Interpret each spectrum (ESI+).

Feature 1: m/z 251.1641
209.1324/100.00 151.0753/98.61[C9H11O2+] 195.1167/80.69 123.0804/34.87[C8H11O+] 233.1536/34.18[C15H21O2+] 251.1602/32.84 95.0855/32.38[C7H11+] 81.0700/24.94[C6H9+] 181.1011/23.20[C14H13+] 205.1587/22.92[C14H21O+] 191.1429/22.45[C13H19O+] 147.1168/21.65 119.0855/20.88[C9H11+] 93.0699/18.29[C7H9+] 107.0855/17.77[C8H11+] 145.1012/17.32 109.1012/15.95[C8H13+] 105.0699/15.37[C8H9+] 121.1010/14.58 163.1115/14.44[C11H15O+] 187.1483/14.13[C14H19+] 167.0857/13.79[C13H11+]
ID: C15H23O3+; most likely C15H22O3 as [M+H]+. No structure assigned. It comes off at 4.9 min.

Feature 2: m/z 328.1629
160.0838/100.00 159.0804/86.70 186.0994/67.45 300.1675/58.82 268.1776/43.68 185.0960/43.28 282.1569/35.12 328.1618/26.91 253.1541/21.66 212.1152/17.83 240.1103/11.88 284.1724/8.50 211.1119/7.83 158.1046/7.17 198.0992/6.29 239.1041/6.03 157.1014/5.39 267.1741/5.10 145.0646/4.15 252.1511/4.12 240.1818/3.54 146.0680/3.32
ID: Tentative composition C20H23O4+. The selected precursor is its M+1 isotope peak. It comes off at 5.4 min.

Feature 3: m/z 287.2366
287.2358/100.00[C20H31O+ precursor] 269.1900/94.88 95.0855/86.39[C7H11+] 241.1950/75.08[C18H25+] 109.1011/72.94[C8H13+] 131.0854/72.55 81.0700/63.11[C6H9+] 213.1274/58.56 107.0855/58.30[C8H11+] 159.1168/56.50 133.1010/56.46 145.1011/56.15 119.0855/55.20[C9H11+] 121.1011/52.94 147.1167/50.42 163.1116/49.81[C11H15O+] 259.2054/49.69[C18H27O+] 185.1324/45.72[C14H17+] 123.1167/43.92[C9H15+] 105.0698/43.12[C8H9+] 171.1168/43.12 147.0802/42.62[C10H11O+]
ID: The ion is C20H31O+. It comes off at 5.6 min.
Candidates, with the chance of each: 0.10 C=C1C2CC3(CCC4C(C)(C)CCCC4(C)C3CC2O)C1O as [M+H-H2O]+ | 0.03 CC1(C)CCCC2(C)C1CCC13C=C(C=O)C(CCC12)C3 as [M+H]+ | 0.87 something else

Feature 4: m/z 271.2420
271.2415/100.00[C20H31+ precursor] 253.1949/49.29 109.1012/47.08[C8H13+] 95.0855/46.10[C7H11+] 147.1168/34.46 161.1325/33.18[C12H17+] 81.0700/33.06[C6H9+] 133.1011/32.26 145.1011/29.57 173.1324/29.18 197.1324/28.96 131.0854/28.88 159.1168/28.33 119.0855/27.03[C9H11+] 107.0855/26.89[C8H11+] 105.0698/24.43[C8H9+] 121.1011/23.84 171.1167/23.60 175.1481/23.34[C13H19+] 157.1012/23.17 225.1636/20.19 183.1166/20.11
ID: The ion is C20H31+. It comes off at 5.7 min.

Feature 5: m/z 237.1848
237.1852/100.00[C15H25O2+ precursor] 219.1743/90.43[C15H23O+] 153.0910/72.31[C9H13O2+] 195.1167/64.45 93.0699/50.73[C7H9+] 107.0855/50.34[C8H11+] 139.0752/49.34[C8H11O2+] 95.0855/40.80[C7H11+] 81.0700/32.91[C6H9+] 191.1796/31.20[C14H23+] 121.1010/30.57 109.1012/29.86[C8H13+] 181.1010/28.00 135.0803/26.10[C9H11O+] 135.1167/25.32 163.1117/20.98[C11H15O+] 159.1167/19.38 133.1011/19.07 71.0495/18.20[C4H7O+] 121.0648/17.98[C8H9O+] 105.0699/17.86[C8H9+] 149.1326/16.39[C11H17+]
ID: C15H25O2+; most likely C15H24O2 as [M+H]+. No structure assigned. It comes off at 5.8 min.
Candidates for C15H24O2 [M+H]+, with the chance of each: 0.12 CC(C)=CCCC(C)C12C=CC(C)(CC1)OO2 | 0.88 something else

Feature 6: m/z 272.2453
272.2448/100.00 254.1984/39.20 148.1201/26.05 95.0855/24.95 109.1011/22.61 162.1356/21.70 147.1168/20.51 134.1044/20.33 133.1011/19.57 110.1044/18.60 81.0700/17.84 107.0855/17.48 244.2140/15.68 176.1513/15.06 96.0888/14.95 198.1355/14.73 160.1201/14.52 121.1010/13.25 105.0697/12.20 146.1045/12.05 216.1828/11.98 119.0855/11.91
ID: Losses from the precursor: C2H4 to 244.2140, C4H8 to 216.1828. No confident formula. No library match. It comes off at 5.8 min.

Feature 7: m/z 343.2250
343.2248/100.00[C20H32NaO3+ precursor] 283.2056/12.76[C20H27O+] 187.1116/10.53[C13H15O+] 283.1695/6.37 95.0855/5.50[C7H11+] 133.1011/5.22 97.0649/5.00[C6H9O+] 325.2159/4.78 119.0854/3.94[C9H11+] 147.1168/3.87 121.1012/3.86 109.1011/3.82[C8H13+] 255.2109/3.78[C19H27+] 175.1115/3.65[C12H15O+] 227.1432/3.65 201.0909/3.64 107.0854/3.59[C8H11+] 161.0961/3.55[C11H13O+] 213.1273/3.53 201.1270/3.47[C14H17O+] 145.1013/3.42 137.0597/3.36[C8H9O2+]
ID: Tentative composition C20H32NaO3+. This ion alone may not settle the call. It comes off at 5.8 min.

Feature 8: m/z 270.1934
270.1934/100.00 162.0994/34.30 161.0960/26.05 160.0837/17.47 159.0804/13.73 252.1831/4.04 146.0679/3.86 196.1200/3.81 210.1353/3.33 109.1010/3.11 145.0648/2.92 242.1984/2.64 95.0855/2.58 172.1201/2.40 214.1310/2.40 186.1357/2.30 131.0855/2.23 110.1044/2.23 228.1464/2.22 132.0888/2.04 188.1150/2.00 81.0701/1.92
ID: The ion is C19H25O+. The selected precursor is its M+1 isotope peak. It comes off at 5.9 min.

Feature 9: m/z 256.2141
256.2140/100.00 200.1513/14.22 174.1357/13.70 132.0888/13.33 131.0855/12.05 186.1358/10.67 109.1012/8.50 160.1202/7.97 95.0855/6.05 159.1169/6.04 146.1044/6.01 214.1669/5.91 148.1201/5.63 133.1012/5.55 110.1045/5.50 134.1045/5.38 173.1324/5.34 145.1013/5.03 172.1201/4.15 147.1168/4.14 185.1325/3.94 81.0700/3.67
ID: Losses from the precursor: C3H6 to 214.1669, C4H8 to 200.1513. No confident formula. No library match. It comes off at 6.0 min.

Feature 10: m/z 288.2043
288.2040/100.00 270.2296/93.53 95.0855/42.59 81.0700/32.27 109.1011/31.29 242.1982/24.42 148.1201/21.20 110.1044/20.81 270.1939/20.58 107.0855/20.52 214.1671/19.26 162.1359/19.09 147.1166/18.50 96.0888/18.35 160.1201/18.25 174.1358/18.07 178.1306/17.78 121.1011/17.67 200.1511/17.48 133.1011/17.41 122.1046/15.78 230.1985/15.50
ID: Tentative composition C19H27O2+. The selected precursor is its M+1 isotope peak. It comes off at 6.1 min.

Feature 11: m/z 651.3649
337.1776/100.00[C20H26NaO3+] 107.0854/11.60[C8H11+] 109.1012/11.59[C8H13+] 133.1011/10.64 121.1010/10.53 173.1329/9.33 95.0854/9.03[C7H11+] 145.1008/8.50 81.0698/8.40[C6H9+] 119.0857/6.60[C9H11+] 171.1171/6.60 187.1114/6.43[C13H15O+] 269.1905/6.06[C19H25O+] 147.1165/6.00 189.1271/5.94[C13H17O+] 317.2107/5.79[C20H29O3+] 131.0852/5.67 315.1954/5.47[C20H27O3+] 161.1325/5.44[C12H17+] 299.2001/5.07[C20H27O2+] 271.1696/5.01[C18H23O2+] 105.0697/4.86[C8H9+]
ID: Tentative composition C40H52NaO6+. This ion alone may not settle the call. It comes off at 6.1 min.

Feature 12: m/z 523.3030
523.3015/100.00[C30H44NaO6+ precursor] 109.0284/26.44[C6H5O2+] 81.0701/16.09[C6H9+] 95.0856/12.81[C7H11+] 109.1012/12.36[C8H13+] 121.1009/11.45 305.2466/8.76[C20H33O2+] 97.1012/8.49[C7H13+] 135.1166/8.37 355.1866/8.20 107.0854/8.00[C8H11+] 339.1927/7.18[C20H28NaO3+] 93.0697/7.11[C7H9+] 133.1010/7.11 81.0334/6.84[C5H5O+] 127.0387/6.71[C6H7O3+] 225.1104/6.59[C10H18NaO4+] 119.0852/6.45[C9H11+] 277.2527/6.32[C19H33O+] 69.0701/6.29[C5H9+] 123.1170/5.88[C9H15+] 111.1166/5.53[C8H15+]
ID: Tentative composition C30H44NaO6+. This ion alone may not settle the call. It comes off at 6.5 min.

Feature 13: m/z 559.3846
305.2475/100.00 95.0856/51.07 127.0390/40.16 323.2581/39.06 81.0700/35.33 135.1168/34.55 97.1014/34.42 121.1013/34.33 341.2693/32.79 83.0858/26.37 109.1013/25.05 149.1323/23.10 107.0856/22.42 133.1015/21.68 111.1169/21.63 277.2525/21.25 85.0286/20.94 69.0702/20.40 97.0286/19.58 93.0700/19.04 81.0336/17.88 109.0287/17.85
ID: Fragments with one fitting formula: 149.1323 C11H17+, 127.0390 C6H7O3+, 111.1169 C8H15+, 109.1013 C8H13+, 109.0287 C6H5O2+, 107.0856 C8H11+, 97.1014 C7H13+, 97.0286 C5H5O2+, 95.0856 C7H11+, 93.0700 C7H9+, 85.0286 C4H5O2+, 83.0858 C6H11+, 81.0700 C6H9+, 81.0336 C5H5O+, 69.0702 C5H9+. No confident formula. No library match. It comes off at 6.6 min.

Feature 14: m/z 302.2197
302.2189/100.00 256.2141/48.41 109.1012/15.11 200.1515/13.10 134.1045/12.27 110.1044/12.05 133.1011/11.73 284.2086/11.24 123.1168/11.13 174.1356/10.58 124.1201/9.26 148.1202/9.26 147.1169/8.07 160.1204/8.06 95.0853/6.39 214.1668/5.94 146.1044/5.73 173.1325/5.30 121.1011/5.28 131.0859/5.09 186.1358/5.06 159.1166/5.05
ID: The ion is C20H29O2+. The selected precursor is its M+1 isotope peak. It comes off at 6.8 min.

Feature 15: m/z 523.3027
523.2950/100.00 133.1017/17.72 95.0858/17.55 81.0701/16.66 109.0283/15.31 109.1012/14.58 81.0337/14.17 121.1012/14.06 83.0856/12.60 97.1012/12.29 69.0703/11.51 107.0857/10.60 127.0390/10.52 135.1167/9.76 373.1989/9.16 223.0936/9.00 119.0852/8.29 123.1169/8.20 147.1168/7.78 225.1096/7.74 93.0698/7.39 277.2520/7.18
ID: Fragments with one fitting formula: 127.0390 C6H7O3+, 123.1169 C9H15+, 119.0852 C9H11+, 109.1012 C8H13+, 109.0283 C6H5O2+, 107.0857 C8H11+, 97.1012 C7H13+, 95.0858 C7H11+, 93.0698 C7H9+, 83.0856 C6H11+, 81.0701 C6H9+, 81.0337 C5H5O+, 69.0703 C5H9+. No confident formula. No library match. It comes off at 7.0 min.

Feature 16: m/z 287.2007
287.2004/100.00[C19H27O2+ precursor] 269.2263/48.37 109.1012/40.16[C8H13+] 159.1168/35.37 133.1011/30.08 95.0855/29.28[C7H11+] 241.1951/27.56[C18H25+] 107.0855/24.45[C8H11+] 81.0700/23.93[C6H9+] 119.0855/23.42[C9H11+] 121.1011/21.98 135.1168/21.06 147.1169/21.03 185.1325/20.69[C14H17+] 123.1168/18.98[C9H15+] 145.1012/18.50 173.1325/18.31 269.1902/17.88[C19H25O+] 161.1325/17.64[C12H17+] 93.0699/16.99[C7H9+] 105.0699/16.71[C8H9+] 213.1636/16.14[C16H21+]
ID: The ion is C19H27O2+. It comes off at 7.1 min.

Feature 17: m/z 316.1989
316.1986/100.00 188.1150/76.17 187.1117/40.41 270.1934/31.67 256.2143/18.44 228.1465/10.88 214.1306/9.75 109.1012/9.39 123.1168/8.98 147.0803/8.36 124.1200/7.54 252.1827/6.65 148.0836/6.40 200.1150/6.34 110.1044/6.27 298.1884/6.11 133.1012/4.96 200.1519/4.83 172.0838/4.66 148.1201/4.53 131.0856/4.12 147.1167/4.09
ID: The ion is C20H27O3+. The selected precursor is its M+1 isotope peak. It comes off at 7.3 min.

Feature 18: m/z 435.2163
133.1012/100.00 105.0335/79.05[C7H5O+] 109.1013/64.06[C8H13+] 173.1327/58.20 147.1169/50.00 159.1167/47.68 95.0856/41.26[C7H11+] 121.1010/39.67 107.0858/37.26[C8H11+] 81.0700/36.16[C6H9+] 145.1013/36.06 93.0699/33.13[C7H9+] 131.0854/33.13 119.0855/32.15[C9H11+] 171.1170/31.88 185.1326/30.44[C14H17+] 267.1742/28.88[C19H23O+] 161.1323/28.30[C12H17+] 105.0699/28.27[C8H9+] 123.1168/27.98[C9H15+] 135.1169/27.71 157.1016/26.46
ID: Tentative composition C27H31O5+. It comes off at 7.4 min.

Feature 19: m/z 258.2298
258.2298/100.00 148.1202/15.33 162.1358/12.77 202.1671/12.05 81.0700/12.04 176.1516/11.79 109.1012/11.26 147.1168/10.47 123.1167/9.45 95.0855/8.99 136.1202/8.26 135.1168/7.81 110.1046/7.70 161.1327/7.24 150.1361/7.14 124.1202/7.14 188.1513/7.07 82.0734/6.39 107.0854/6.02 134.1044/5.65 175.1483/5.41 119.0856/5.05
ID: The ion is C19H29+. The selected precursor is its M+1 isotope peak. It comes off at 7.5 min.

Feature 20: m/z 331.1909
331.1900/100.00[C20H27O4+ precursor] 203.1066/71.14[C13H15O2+] 285.1850/30.32[C19H25O2+] 267.1747/21.79[C19H23O+] 313.1800/17.58[C20H25O3+] 271.2052/14.48 109.1012/10.42[C8H13+] 149.0963/10.17[C10H13O+] 163.0759/9.88[C10H11O2+] 95.0857/9.81[C7H11+] 107.0856/9.70[C8H11+] 121.1015/9.53 133.1009/9.36 93.0699/8.97[C7H9+] 253.1949/7.72[C19H25+] 59.0496/7.49[C3H7O+] 147.1167/7.44 69.0703/7.25[C5H9+] 197.1325/7.24[C15H17+] 147.0807/6.98[C10H11O+] 135.1168/6.80 173.1326/6.54
ID: Tentative composition C20H27O4+. A better scan would help confirm this. It comes off at 7.6 min.
Candidates for C20H26O4 [M+H]+, with the chance of each: 0.31 Carnosol, CC(C)c1cc2c(c(O)c1O)C13CCCC(C)(C)C1CC2OC3=O | 0.69 something else

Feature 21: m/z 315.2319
187.1117/100.00[C13H15O+] 269.1899/19.92[C19H25O+] 315.2320/15.87[C21H31O2+ precursor] 173.1324/9.93 227.1431/9.36[C16H19O+] 255.2109/9.30[C19H27+] 147.0803/9.20[C10H11O+] 133.1012/8.91 199.1115/8.45[C14H15O+] 109.1012/8.27[C8H13+] 213.1274/7.76[C15H17O+] 131.0855/7.25 171.0804/5.25[C12H11O+] 159.1168/4.77 251.1793/4.53[C19H23+] 123.1167/4.21[C9H15+] 147.1169/4.00 297.1849/3.85 95.0855/3.78 209.1327/3.68 145.0647/3.68 107.0854/3.53
ID: [M+H]+ of C21H30O2; a weak lead is Methyl dehydroabietate, COC(=O)C1(C)CCCC2(C)c3ccc(C(C)C)cc3CCC12 or something close to it. It comes off at 7.8 min.
Candidates for C21H30O2 [M+H]+, with the chance of each: 0.41 Methyl dehydroabietate, COC(=O)C1(C)CCCC2(C)c3ccc(C(C)C)cc3CCC12 | 0.03 Cc1cc2c(cc1C(C)C)CCC1C(C)(C(=O)O)CCCC21C | 0.56 something else

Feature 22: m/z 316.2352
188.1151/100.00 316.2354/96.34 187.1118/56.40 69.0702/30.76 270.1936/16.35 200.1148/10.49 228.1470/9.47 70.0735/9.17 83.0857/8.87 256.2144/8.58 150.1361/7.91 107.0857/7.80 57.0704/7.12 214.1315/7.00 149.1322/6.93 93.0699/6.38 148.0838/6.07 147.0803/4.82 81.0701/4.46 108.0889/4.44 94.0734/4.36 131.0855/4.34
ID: The ion is C21H31O2+. The selected precursor is its M+1 isotope peak. It comes off at 7.8 min.

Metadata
Source given for the study: environmental samples
MS platform: Q Exactive
Study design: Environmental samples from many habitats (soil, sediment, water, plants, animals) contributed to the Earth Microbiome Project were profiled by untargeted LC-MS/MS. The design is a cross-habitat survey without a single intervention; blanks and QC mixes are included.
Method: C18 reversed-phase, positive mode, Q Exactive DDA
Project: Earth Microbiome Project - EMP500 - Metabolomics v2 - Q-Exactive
